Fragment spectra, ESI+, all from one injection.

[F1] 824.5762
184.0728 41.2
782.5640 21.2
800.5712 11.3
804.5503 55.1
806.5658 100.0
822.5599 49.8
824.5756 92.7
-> Likely the lipid PC 38:5;O (C46H82NO9P, [M+H]+). Eluted at 283 s.
Assigned peaks: 824.5756 C46H83NO9P+ precursor; 806.5658 C46H81NO8P+ (H2O lost); 782.5640 C44H81NO8P+ (C2H2O lost); 184.0728 C5H15NO4P+

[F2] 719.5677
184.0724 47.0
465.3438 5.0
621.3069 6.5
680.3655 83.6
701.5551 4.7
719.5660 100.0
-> Tentative composition C39H80N2O7P+. Eluted at 294 s.

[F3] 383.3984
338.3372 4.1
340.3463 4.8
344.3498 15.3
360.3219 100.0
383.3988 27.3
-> Tentative composition C24H51N2O+. A better scan would help confirm this. Much of the strong signal is not assigned to this ion. Eluted at 271 s.

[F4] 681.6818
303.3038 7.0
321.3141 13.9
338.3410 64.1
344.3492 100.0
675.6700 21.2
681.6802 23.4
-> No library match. Candidate ion formulas, none certain: C43H89N2O3+ (score 0.39, explains 80%). Eluted at 272 s.

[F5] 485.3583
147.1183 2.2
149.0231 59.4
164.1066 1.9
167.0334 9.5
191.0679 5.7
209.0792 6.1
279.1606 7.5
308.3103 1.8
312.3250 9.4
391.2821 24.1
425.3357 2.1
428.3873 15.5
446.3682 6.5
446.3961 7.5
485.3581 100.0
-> Tentative composition C29H50NaO4+. Another ion of the same compound would help confirm this. Eluted at 306 s.
Assigned peaks: 485.3581 C29H50NaO4+ precursor; 191.0679 C9H12NaO3+; 167.0334 C8H7O4+; 149.0231 C8H5O3+

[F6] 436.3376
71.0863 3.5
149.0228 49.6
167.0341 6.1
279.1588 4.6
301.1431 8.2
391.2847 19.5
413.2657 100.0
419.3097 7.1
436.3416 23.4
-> Tentative composition C26H46NO4+. A better scan would help confirm this. Much of the strong signal is not assigned to this ion. Eluted at 300 s.

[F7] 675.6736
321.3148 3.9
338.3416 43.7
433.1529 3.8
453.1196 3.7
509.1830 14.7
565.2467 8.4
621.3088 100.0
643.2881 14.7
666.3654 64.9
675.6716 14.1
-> Ion formula C44H87N2O2+; adduct and structure open. Much of the strong signal is not assigned to this ion. Eluted at 282 s.

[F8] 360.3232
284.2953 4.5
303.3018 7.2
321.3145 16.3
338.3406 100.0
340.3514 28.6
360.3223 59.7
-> Tentative composition C22H43NNaO+. Much of the strong signal is not assigned to this ion. Eluted at 282 s.

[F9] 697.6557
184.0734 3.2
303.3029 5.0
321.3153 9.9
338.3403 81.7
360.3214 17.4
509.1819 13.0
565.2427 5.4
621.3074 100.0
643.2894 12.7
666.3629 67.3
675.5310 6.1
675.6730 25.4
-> Tentative composition C44H86N2NaO2+. A better scan would help confirm this. Much of the strong signal is not assigned to this ion. Eluted at 282 s.

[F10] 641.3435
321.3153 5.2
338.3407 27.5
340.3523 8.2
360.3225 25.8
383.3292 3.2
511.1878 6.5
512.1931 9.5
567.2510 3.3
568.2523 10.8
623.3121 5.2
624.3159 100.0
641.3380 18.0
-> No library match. Candidate ion formulas, none certain: C39H44F3N4O+ (score 0.12, explains 89%). Mass differences fit NH3 to 624.3159. Eluted at 282 s.

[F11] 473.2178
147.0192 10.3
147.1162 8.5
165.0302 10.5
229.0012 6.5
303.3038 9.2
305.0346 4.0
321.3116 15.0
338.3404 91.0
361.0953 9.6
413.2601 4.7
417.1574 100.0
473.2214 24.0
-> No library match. No formula scored well. Mass differences fit C4H8 to 417.1574. Low-mass fragments fit 147.1162 C11H15+. Eluted at 274 s.

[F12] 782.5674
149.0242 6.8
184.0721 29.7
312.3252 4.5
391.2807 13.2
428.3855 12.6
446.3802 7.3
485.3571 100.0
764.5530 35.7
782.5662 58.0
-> C44H81NO8P+; most likely C44H80NO8P as [M+H]+. No structure assigned. Eluted at 306 s.
Assigned peaks: 782.5662 C44H81NO8P+ precursor; 764.5530 C44H79NO7P+ (H2O lost); 485.3571 C24H54O7P+; 446.3802 C25H52NO5+; 428.3855 C29H50NO+; 391.2807 C24H39O4+; 312.3252 C20H42NO+; 184.0721 C5H15NO4P+

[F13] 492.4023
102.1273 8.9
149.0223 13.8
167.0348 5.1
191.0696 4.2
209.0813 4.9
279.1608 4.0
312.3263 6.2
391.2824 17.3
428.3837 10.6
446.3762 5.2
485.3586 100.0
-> Tentative composition C30H54NO4+. A better scan would help confirm this. Much of the strong signal is not assigned to this ion. Eluted at 306 s.

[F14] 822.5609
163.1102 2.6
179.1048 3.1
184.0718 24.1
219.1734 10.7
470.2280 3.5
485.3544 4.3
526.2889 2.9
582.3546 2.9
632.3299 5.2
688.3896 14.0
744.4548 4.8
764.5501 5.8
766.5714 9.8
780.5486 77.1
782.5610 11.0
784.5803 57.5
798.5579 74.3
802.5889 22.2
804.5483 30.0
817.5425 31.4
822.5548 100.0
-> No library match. No formula scored well. Mass differences fit H2O to 804.5483, C2H2O to 780.5486. Eluted at 307 s.

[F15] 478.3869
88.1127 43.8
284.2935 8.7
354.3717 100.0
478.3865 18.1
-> Tentative composition C29H52NO4+. Eluted at 304 s.
Assigned peaks: 478.3865 C29H52NO4+ precursor; 354.3717 C23H48NO+; 284.2935 C18H38NO+; 88.1127 C5H14N+

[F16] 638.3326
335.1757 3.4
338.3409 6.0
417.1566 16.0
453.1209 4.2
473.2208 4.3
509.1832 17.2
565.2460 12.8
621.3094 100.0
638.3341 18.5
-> Tentative composition C33H54NO7P2+. Eluted at 274 s.
Assigned peaks: 638.3341 C33H54NO7P2+ precursor; 621.3094 C33H51O7P2+ (NH3 lost); 565.2460 C29H43O7P2+ (C4H11N lost); 509.1832 C25H35O7P2+; 453.1209 C21H27O7P2+; 417.1566 C19H31O6P2+; 338.3409 C22H44NO+
Structure candidates for C33H50O7P2 [M+NH4]+, most likely first: CC(C)(C)c1ccc(OP2OCC3(CO2)COP(=O)(Oc2ccc(C(C)(C)C)cc2C(C)(C)C)OC3)c(C(C)(C)C)c1: 39%; none of these: 61%

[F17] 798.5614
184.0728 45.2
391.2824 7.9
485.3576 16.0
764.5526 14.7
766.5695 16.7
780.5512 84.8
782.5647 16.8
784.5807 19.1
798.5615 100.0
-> Likely the lipid PC 36:4;O (C44H80NO9P, [M+H]+). Eluted at 306 s.
Assigned peaks: 798.5615 C44H81NO9P+ precursor; 780.5512 C44H79NO8P+ (H2O lost); 485.3576 C24H54O7P+; 391.2824 C24H39O4+; 184.0728 C5H15NO4P+

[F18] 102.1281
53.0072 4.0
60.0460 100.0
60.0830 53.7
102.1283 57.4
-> Tentative composition C6H16N+. Much of the strong signal is not assigned to this ion. Eluted at 305 s.

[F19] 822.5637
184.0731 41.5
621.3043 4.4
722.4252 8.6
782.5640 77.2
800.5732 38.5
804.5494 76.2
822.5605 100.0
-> A weak lead: PC 38:6;O, C46H80NO9P, [M+H]+. Eluted at 283 s.
Assigned peaks: 822.5605 C46H81NO9P+ precursor; 804.5494 C46H79NO8P+ (H2O lost); 184.0731 C5H15NO4P+

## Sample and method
Organism or sample type: Homo sapiens
Study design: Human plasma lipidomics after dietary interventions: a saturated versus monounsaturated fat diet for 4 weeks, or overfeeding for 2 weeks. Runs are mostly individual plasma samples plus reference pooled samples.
Material: plasma
Data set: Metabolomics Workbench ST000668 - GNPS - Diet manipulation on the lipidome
Keywords: Metabolomics Workbench, ST000668, MS analysis
